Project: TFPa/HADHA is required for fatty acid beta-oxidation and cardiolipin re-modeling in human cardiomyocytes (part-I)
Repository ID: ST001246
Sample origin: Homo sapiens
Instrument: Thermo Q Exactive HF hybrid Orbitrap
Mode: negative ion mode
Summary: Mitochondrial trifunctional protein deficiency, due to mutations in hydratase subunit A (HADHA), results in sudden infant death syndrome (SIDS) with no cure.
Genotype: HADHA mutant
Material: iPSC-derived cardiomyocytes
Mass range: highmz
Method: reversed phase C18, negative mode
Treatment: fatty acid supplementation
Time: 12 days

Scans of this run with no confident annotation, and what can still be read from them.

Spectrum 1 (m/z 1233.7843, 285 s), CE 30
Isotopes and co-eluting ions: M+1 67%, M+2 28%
m/z 71.013 10 "C3H3O2-"; 87.008 46; 113.885 9; 147.929 8; 232.156 9 "C11H22NO4-"; 290.087 100 "C11H16NO8-"; 304.225 10; 304.259 28; 539.810 8; 804.242 9; 1163.715 9; 1233.780 51 "C63H113N2O21- (precursor)".
Interpretation: Tentatively GM3 d20:1/20:1, CCCCCCCCC=CCCCCCCCCCC(=O)NC(COC1OC(CO)C(OC2OC(CO)C(O)C(OC3(C(=O)O)CC(O)C(NC(C)=O)C(C(O)C(O)CO)O3)C2O)C(O)C1O)C(O)C=CCCCCCCCCCCCCCCC or a related isomer (C63H114N2O21, [M-H]-). Likely class: Sphingolipids. A better scan would help confirm this. Estimated probability 0.51.
Possible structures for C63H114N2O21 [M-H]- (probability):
0.10 GM3 d20:1/20:1, CCCCCCCCC=CCCCCCCCCCC(=O)NC(COC1OC(CO)C(OC2OC(CO)C(O)C(OC3(C(=O)O)CC(O)C(NC(C)=O)C(C(O)C(O)CO)O3)C2O)C(O)C1O)C(O)C=CCCCCCCCCCCCCCCC
0.09 GM3 d18:1/22:1, CCCCCCCCC=CCCCCCCCCCCCC(=O)NC(COC1OC(CO)C(OC2OC(CO)C(O)C(OC3(C(=O)O)CC(O)C(NC(C)=O)C(C(O)C(O)CO)O3)C2O)C(O)C1O)C(O)C=CCCCCCCCCCCCCC
0.81 other

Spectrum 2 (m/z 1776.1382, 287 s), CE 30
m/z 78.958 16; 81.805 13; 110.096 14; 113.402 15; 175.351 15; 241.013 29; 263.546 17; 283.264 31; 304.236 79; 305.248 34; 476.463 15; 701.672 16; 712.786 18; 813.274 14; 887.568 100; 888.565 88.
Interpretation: Ion formula probably C94H169O26P2-. Some main peaks are unassigned, so the spectrum may be mixed.

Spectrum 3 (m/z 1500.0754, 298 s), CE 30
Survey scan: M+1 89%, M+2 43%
m/z 152.995 6; 269.249 100 "C17H33O2-"; 304.235 3; 749.534 63.
Interpretation: Composition C80H157O20P2-; not identified further. Likely class: Glycerophospholipids. Another ion of the same compound would help confirm this. Estimated probability 0.96.

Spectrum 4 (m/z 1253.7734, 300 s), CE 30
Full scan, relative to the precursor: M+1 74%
m/z 71.013 24; 100.040 21 "C4H6NO2-"; 101.023 21; 113.024 91 "C5H5O3-"; 161.045 23 "C6H9O5-"; 304.240 91 "C20H32O2-•"; 333.690 17; 607.928 20; 689.928 21; 711.109 26; 1191.058 25; 1253.757 100.
Interpretation: Likely formula C62H114N2O23 ([M-H]-, ion C62H113N2O23-). Estimated probability 0.75.
Possible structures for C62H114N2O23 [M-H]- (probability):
0.22 GA1 d18:1/18:0, CCCCCCCCCCCCCC=CC(O)C(COC1OC(CO)C(OC2OC(CO)C(OC3OC(CO)C(O)C(OC4OC(CO)C(O)C(O)C4O)C3NC(C)=O)C(O)C2O)C(O)C1O)NC(=O)CCCCCCCCCCCCCCCCC
0.06 Gb4Cer d18:1/18:0, CCCCCCCCCCCCCC=CC(O)C(COC1OC(CO)C(OC2OC(CO)C(OC3OC(CO)C(O)C(OC4OC(CO)C(O)C(O)C4NC(C)=O)C3O)C(O)C2O)C(O)C1O)NC(=O)CCCCCCCCCCCCCCCCC
0.04 iGb4Cer d18:0/18:1, CCCCCCCCC=CCCCCCCCC(=O)NC(COC1OC(CO)C(OC2OC(CO)C(O)C(OC3OC(CO)C(O)C(OC4OC(CO)C(O)C(O)C4NC(C)=O)C3O)C2O)C(O)C1O)C(O)CCCCCCCCCCCCCCC
0.04 iGb4Cer d18:1/18:0, CCCCCCCCCCCCCC=CC(O)C(COC1OC(CO)C(OC2OC(CO)C(O)C(OC3OC(CO)C(O)C(OC4OC(CO)C(O)C(O)C4NC(C)=O)C3O)C2O)C(O)C1O)NC(=O)CCCCCCCCCCCCCCCCC
0.03 Gb4Cer d18:0/18:1, CCCCCCCCC=CCCCCCCCC(=O)NC(COC1OC(CO)C(OC2OC(CO)C(OC3OC(CO)C(O)C(OC4OC(CO)C(O)C(O)C4NC(C)=O)C3O)C(O)C2O)C(O)C1O)C(O)CCCCCCCCCCCCCCC
0.61 other

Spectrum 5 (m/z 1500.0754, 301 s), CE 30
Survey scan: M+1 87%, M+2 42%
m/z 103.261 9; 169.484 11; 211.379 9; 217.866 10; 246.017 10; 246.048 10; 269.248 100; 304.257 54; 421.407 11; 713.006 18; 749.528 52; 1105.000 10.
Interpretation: Composition C80H157O20P2-; not identified further. Another ion of the same compound would help confirm this.

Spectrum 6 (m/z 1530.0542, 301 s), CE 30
m/z 71.068 8; 79.215 8; 91.854 7; 118.058 8; 136.005 9; 138.475 8; 180.321 8; 201.864 8; 262.420 10; 281.249 49 "C18H33O2-"; 303.233 100 "C20H31O2-"; 304.261 36; 346.753 9; 547.943 9; 581.901 8; 712.862 15; 764.524 44.
Interpretation: Composition C86H151N2O16P2-; not identified further. Likely class: Glycerophospholipids. Another ion of the same compound would help confirm this. Estimated probability 0.93.

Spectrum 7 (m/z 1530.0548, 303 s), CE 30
m/z 78.958 4; 196.038 3; 259.243 11 "C19H31-"; 281.249 58 "C18H33O2-"; 303.233 100 "C20H31O2-"; 304.255 11; 478.295 4; 712.871 3; 764.523 62.
Interpretation: Composition C86H151N2O16P2-; not identified further. Likely class: Glycerophospholipids. Another ion of the same compound would help confirm this. Estimated probability 0.96.

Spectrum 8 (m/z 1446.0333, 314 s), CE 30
m/z 78.958 5; 140.011 3; 196.037 4 "C5H11NO5P-"; 259.244 6 "C19H31-"; 303.233 100 "C20H31O2-"; 418.273 6; 436.283 16 "C21H43NO6P-"; 722.514 59.
Interpretation: Ion formula probably C82H147N2O14P2-. Another ion of the same compound would help confirm this. Estimated probability 0.84.

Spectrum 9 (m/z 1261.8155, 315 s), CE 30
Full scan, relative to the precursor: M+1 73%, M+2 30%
m/z 71.012 8; 83.013 8; 87.007 68; 100.039 6 "C4H6NO2-"; 101.023 4; 113.023 8 "C5H5O3-"; 126.055 9; 138.055 5 "C7H8NO2-"; 142.050 8; 150.056 4 "C8H8NO2-"; 170.045 5 "C7H8NO4-"; 290.088 100 "C11H16NO8-"; 304.243 6; 1261.817 51 "C65H117N2O21- (precursor)".
Interpretation: Tentatively GM3 d20:1/22:1, CCCCCCCCC=CCCCCCCCCCCCC(=O)NC(COC1OC(CO)C(OC2OC(CO)C(O)C(OC3(C(=O)O)CC(O)C(NC(C)=O)C(C(O)C(O)CO)O3)C2O)C(O)C1O)C(O)C=CCCCCCCCCCCCCCCC or a related isomer (C65H118N2O21, [M-H]-). A better scan would help confirm this. Estimated probability 0.51.
Possible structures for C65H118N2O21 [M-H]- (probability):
0.17 GM3 d18:1/24:1, CCCCCCCCC=CCCCCCCCCCCCCCC(=O)NC(COC1OC(CO)C(OC2OC(CO)C(O)C(OC3(C(=O)O)CC(O)C(NC(C)=O)C(C(O)C(O)CO)O3)C2O)C(O)C1O)C(O)C=CCCCCCCCCCCCCC
0.08 GM3 d20:1/22:1, CCCCCCCCC=CCCCCCCCCCCCC(=O)NC(COC1OC(CO)C(OC2OC(CO)C(O)C(OC3(C(=O)O)CC(O)C(NC(C)=O)C(C(O)C(O)CO)O3)C2O)C(O)C1O)C(O)C=CCCCCCCCCCCCCCCC
0.03 CCCCCCC=CCCCCCCCCCC(=O)NC(COC1OC(CO)C(OC2OC(CO)C(O)C(OC3(C(=O)O)CC(O)C(NC(C)=O)C(C(O)C(O)CO)O3)C2O)C(O)C1O)C(O)C=CCCCCCCCCCCCCCCCCCCC
0.72 other

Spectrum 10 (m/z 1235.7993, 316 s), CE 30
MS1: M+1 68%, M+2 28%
m/z 71.013 6; 83.013 9; 87.007 43; 100.040 6 "C4H6NO2-"; 110.939 5; 126.055 10; 150.058 5; 219.171 4 "C10H23N2O3-"; 233.193 4; 267.253 6; 290.088 100 "C11H16NO8-"; 304.225 9; 304.264 15 "C20H34NO-"; 533.994 5; 594.303 5; 619.750 5; 713.159 7; 821.157 6; 1235.808 46 "C63H115N2O21- (precursor)".
Interpretation: Ion formula probably C63H115N2O21-. Estimated probability 0.71.

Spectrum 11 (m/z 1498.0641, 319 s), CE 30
m/z 78.958 8; 140.011 4; 196.038 5 "C5H11NO5P-"; 259.243 8 "C19H31-"; 303.233 100 "C20H31O2-"; 304.239 4; 329.249 6; 444.291 6 "C30H38NO2-"; 462.300 18; 748.529 60.
Interpretation: Ion formula probably C86H151N2O14P2-. Likely class: Glycerophospholipids. Another ion of the same compound would help confirm this. Estimated probability 0.85.

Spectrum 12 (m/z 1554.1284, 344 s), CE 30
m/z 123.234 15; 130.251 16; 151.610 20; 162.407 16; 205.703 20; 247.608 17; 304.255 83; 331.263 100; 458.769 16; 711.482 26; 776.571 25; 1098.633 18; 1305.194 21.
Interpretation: Ion formula probably C90H159N2O14P2-. Another ion of the same compound would help confirm this.

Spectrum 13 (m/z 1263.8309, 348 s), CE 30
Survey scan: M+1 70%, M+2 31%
m/z 71.013 7; 83.013 7; 87.008 67; 89.023 5; 100.039 5; 113.023 8 "C5H5O3-"; 126.055 10; 138.055 5 "C7H8NO2-"; 142.050 7 "C6H8NO3-"; 168.066 4 "C8H10NO3-"; 170.045 4 "C7H8NO4-"; 290.088 100 "C11H16NO8-"; 1263.833 60 "C65H119N2O21- (precursor)".
Interpretation: Likely formula C65H120N2O21 ([M-H]-, ion C65H119N2O21-). Estimated probability 0.92.
Possible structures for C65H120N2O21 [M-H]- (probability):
0.28 GM3 d18:1/24:0, CCCCCCCCCCCCCC=CC(O)C(COC1OC(CO)C(OC2OC(CO)C(O)C(OC3(C(=O)O)CC(O)C(NC(C)=O)C(C(O)C(O)CO)O3)C2O)C(O)C1O)NC(=O)CCCCCCCCCCCCCCCCCCCCCCC
0.10 GM3 d20:1/22:0, CCCCCCCCCCCCCCCC=CC(O)C(COC1OC(CO)C(OC2OC(CO)C(O)C(OC3(C(=O)O)CC(O)C(NC(C)=O)C(C(O)C(O)CO)O3)C2O)C(O)C1O)NC(=O)CCCCCCCCCCCCCCCCCCCCC
0.62 other

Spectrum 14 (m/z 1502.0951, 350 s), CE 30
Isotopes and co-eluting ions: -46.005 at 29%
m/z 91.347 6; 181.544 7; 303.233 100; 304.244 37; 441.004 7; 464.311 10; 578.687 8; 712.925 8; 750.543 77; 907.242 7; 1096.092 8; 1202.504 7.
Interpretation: Composition C86H155N2O14P2-; not identified further. Another ion of the same compound would help confirm this.

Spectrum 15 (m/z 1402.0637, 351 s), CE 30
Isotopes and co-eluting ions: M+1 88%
m/z 255.233 33 "C16H31O2-"; 281.249 100 "C18H33O2-"; 281.284 3; 304.231 6; 418.273 3; 436.284 4; 700.530 56.
Interpretation: Likely the lipid PE O-34:2 (C39H76NO7P, [2M-H]-). Another ion of the same compound would help confirm this. Estimated probability 0.89.

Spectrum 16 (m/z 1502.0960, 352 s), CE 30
m/z 78.958 4; 196.037 3; 259.243 8 "C19H31-"; 303.233 100 "C20H31O2-"; 304.254 3; 446.304 5; 464.315 16 "C23H47NO6P-"; 750.546 57.
Interpretation: Composition C86H155N2O14P2-; not identified further. Likely class: Glycerophospholipids. Another ion of the same compound would help confirm this. Estimated probability 0.96.
